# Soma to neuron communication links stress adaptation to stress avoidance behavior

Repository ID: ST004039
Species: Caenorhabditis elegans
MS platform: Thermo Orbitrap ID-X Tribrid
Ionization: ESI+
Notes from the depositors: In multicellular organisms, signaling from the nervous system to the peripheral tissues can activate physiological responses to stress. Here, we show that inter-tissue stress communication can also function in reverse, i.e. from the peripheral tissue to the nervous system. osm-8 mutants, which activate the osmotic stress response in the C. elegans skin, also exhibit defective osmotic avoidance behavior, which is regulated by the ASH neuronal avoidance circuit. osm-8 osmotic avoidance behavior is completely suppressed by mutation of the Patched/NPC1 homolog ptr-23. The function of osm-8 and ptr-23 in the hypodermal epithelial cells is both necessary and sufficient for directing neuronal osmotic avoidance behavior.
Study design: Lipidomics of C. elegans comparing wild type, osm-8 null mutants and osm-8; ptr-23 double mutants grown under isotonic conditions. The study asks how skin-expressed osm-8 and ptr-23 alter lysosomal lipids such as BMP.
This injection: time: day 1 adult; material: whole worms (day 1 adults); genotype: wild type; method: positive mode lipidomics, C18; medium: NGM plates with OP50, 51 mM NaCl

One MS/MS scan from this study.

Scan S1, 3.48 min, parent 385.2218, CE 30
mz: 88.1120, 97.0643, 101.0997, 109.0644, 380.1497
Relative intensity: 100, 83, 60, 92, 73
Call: Ion formula probably C20H33O7+. Another ion of the same compound would help confirm this. The spectrum may be mixed.
